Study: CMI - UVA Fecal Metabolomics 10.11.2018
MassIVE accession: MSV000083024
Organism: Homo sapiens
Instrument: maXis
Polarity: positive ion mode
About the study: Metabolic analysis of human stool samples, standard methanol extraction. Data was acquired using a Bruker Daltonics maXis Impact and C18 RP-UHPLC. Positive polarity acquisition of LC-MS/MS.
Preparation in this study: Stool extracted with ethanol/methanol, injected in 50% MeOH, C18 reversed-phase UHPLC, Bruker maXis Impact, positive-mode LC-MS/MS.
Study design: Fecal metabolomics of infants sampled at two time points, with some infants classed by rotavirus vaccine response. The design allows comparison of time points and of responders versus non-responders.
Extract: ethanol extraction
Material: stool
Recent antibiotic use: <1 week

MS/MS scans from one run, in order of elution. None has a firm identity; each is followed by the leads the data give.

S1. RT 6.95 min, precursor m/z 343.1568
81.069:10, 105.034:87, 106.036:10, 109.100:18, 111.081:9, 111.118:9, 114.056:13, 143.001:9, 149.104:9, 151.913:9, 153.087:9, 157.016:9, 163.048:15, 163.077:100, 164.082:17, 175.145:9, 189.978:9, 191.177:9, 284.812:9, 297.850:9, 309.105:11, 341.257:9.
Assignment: Tentatively Rodocaine, Cc1cccc(Cl)c1NC(=O)CCN1CCCC2CCCC21 (C18H25ClN2O, [M+Na]+). A better scan would help confirm this.
Ranked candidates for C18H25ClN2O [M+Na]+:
Rodocaine, Cc1cccc(Cl)c1NC(=O)CCN1CCCC2CCCC21 0.52
not listed 0.48
Peaks:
81.069 = C6H9+
105.034 = C7H5O+
111.081 = C7H11O+
111.118 = C8H15+
143.001 = C5H4ClN2O+
157.016 = C6H6ClN2O+

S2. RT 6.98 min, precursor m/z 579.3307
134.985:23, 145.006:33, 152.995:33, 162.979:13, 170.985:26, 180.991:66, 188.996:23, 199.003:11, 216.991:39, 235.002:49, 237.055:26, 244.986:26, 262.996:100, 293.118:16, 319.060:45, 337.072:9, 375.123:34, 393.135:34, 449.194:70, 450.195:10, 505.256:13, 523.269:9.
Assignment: Tentative composition C28H52O10P+.
Peaks:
134.985 = C3H4O4P+
145.006 = C5H6O3P+
152.995 = C3H6O5P+
162.979 = C4H4O5P+
170.985 = C6H4O4P+
180.991 = C4H6O6P+
188.996 = C6H6O5P+
216.991 = C7H6O6P+
237.055 = C15H9O3+
244.986 = C8H6O7P+
262.996 = C8H8O8P+
293.118 = C19H17O3+
449.194 = C20H34O9P+
505.256 = C24H42O9P+ (loss of C4H10O)
523.269 = C24H44O10P+ (loss of C4H8)

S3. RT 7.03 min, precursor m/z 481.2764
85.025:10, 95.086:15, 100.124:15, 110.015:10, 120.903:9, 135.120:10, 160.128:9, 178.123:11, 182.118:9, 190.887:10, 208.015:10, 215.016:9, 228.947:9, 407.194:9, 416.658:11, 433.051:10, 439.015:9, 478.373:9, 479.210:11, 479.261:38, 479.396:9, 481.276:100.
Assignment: Fragments with one fitting formula: 95.086 C7H11+.

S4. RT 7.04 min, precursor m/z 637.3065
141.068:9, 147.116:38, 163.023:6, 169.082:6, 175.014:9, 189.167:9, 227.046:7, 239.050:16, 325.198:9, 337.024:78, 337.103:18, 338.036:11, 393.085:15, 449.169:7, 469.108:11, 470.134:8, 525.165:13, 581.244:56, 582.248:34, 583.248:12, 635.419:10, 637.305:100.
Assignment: Tentative composition C37H43FN2NaO5+.
Ranked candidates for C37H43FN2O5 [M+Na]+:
CC(C)c1c(C(=O)Nc2ccccc2)c(-c2ccccc2)c(-c2ccc(F)cc2)n1CCC(O)CC(O)CC(=O)OC(C)(C)C 0.47
not listed 0.53
Peaks:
147.116 = C11H15+
169.082 = C4H13N2O5+
227.046 = C12H7N2O3+
325.198 = C22H26FO+
581.244 = C33H35FN2NaO5+ (loss of C4H8)
637.305 = precursor

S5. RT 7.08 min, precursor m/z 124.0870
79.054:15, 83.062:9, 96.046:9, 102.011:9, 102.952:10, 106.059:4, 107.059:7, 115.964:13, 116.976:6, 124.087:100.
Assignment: Tentative composition C6H10N3+. A better scan would help confirm this.

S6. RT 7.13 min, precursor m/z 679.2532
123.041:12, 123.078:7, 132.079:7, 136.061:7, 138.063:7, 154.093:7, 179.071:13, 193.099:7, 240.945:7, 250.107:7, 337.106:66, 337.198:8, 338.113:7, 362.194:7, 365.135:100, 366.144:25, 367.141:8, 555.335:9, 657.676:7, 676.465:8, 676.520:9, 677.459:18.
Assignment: Not annotated.

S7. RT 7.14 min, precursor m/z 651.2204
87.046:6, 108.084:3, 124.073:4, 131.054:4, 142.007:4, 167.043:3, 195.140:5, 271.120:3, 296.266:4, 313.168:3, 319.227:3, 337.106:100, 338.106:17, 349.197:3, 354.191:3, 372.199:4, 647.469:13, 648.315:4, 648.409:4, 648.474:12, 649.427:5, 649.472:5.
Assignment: The ion is C36H36NaO10+. A better scan would help confirm this.
Peaks:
337.106 = C18H18NaO5+

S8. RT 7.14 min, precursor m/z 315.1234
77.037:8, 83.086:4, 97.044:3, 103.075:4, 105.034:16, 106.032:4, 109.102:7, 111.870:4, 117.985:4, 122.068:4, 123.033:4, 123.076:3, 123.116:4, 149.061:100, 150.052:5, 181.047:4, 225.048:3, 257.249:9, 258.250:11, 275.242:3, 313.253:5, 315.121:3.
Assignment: Tentatively Diethylene glycol dibenzoate, O=C(OCCOCCOC(=O)c1ccccc1)c1ccccc1 or a related isomer (C18H18O5, [M+H]+).
Ranked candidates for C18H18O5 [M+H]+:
Diethylene glycol dibenzoate, O=C(OCCOCCOC(=O)c1ccccc1)c1ccccc1 0.45
not listed 0.55
Peaks:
83.086 = C6H11+
103.075 = C5H11O2+
105.034 = C7H5O+
109.102 = C8H13+
149.061 = C9H9O2+
315.121 = precursor
